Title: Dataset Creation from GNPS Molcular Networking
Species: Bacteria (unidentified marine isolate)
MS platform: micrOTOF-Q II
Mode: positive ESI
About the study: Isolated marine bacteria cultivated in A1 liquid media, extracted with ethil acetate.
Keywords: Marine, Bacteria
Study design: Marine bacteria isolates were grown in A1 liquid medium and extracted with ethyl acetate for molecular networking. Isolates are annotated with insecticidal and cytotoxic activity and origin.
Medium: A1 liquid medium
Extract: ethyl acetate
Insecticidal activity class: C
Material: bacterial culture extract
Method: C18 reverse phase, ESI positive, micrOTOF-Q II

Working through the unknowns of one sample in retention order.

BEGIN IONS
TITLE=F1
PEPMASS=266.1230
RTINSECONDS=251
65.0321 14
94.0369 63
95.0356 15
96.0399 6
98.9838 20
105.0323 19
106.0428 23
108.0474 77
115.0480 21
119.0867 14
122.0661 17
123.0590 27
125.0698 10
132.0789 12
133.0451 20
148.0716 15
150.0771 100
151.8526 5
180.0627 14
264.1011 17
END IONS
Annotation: C11H16N5O3+; most likely C11H15N5O3 as [M+H]+. No structure assigned. (p = 0.73).
Assigned peaks: m/z 105.0323 C7H5O+; m/z 125.0698 C6H9N2O+; m/z 132.0789 C9H10N+; m/z 148.0716 C4H10N3O3+; m/z 150.0771 C6H8N5+
Ranked candidates for C11H15N5O3 [M+H]+: 0.18 N6-Methyl-deoxyadenosine, CNc1ncnc2c1ncn2C1CC(O)C(CO)O1; 0.82 other

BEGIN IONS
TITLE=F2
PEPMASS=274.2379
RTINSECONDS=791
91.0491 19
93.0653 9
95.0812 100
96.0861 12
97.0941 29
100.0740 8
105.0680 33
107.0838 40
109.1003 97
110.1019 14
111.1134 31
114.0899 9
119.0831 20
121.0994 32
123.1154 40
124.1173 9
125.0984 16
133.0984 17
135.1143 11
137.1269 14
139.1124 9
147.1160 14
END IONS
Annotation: C15H32NO3+; most likely C15H28O3 as [M+NH4]+. No structure assigned. (p = 0.83).
Assigned peaks: m/z 105.0680 C8H9+; m/z 107.0838 C8H11+; m/z 109.1003 C8H13+; m/z 119.0831 C9H11+; m/z 121.0994 C9H13+; m/z 123.1154 C9H15+; m/z 135.1143 C10H15+; m/z 139.1124 C9H15O+; m/z 147.1160 C11H15+

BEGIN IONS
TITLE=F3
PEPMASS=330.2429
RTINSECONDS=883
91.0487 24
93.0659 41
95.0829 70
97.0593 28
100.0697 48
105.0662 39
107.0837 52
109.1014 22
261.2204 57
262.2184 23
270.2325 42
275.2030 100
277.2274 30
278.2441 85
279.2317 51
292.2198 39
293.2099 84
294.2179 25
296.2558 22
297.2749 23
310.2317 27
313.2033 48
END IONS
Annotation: Composition C21H32NO2+; not identified further. This ion alone may not settle the call. Much of the strong signal is not assigned to this ion.

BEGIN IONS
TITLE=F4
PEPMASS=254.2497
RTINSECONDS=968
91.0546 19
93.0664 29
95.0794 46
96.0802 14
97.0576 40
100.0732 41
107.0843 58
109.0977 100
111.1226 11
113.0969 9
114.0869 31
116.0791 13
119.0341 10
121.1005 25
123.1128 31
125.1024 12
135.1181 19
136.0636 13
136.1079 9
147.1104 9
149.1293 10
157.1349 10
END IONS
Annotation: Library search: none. No formula scored well.

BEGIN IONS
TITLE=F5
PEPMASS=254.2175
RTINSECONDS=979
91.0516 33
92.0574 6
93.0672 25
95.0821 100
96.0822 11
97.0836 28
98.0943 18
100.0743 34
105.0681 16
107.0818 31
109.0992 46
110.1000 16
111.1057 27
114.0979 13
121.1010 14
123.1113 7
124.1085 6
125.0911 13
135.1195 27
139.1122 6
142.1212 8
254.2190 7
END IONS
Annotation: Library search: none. No formula scored well. Fragments with one fitting formula: 98.0943 C6H12N+.

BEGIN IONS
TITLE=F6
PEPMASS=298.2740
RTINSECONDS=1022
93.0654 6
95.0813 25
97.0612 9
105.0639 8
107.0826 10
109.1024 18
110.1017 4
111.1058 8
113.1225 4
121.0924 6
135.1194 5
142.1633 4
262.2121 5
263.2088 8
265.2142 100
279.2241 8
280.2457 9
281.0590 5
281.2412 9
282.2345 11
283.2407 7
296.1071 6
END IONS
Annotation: Best ion formula, uncertain: C18H36NO2+. Much of the strong signal is not assigned to this ion.

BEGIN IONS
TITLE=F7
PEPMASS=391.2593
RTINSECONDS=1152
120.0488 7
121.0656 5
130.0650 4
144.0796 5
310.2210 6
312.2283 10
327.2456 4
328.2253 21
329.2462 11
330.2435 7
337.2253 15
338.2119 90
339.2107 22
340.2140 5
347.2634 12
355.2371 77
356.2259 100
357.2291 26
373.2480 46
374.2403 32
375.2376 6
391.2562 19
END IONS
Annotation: Best ion formula, uncertain: C22H35N2O4+. (p = 0.58).
Assigned peaks: m/z 121.0656 C8H9O+; m/z 130.0650 C9H8N+; m/z 144.0796 C10H10N+; m/z 328.2253 C21H30NO2+ (CH5NO2 lost); m/z 330.2435 C21H32NO2+ (CH3NO2 lost); m/z 337.2253 C22H29N2O+ (3 H2O lost); m/z 338.2119 C22H28NO2+ (2 H2O + NH3 lost); m/z 355.2371 C22H31N2O2+ (2 H2O lost); m/z 373.2480 C22H33N2O3+ (H2O lost); m/z 391.2562 C22H35N2O4+ precursor

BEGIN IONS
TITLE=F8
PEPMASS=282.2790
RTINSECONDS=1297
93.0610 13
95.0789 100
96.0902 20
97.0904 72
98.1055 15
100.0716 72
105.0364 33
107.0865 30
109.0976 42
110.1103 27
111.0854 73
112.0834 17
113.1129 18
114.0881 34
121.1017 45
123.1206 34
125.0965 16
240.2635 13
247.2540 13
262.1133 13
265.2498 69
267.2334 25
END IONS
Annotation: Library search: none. No formula scored well. Precursor loses NH3 to 265.2498.
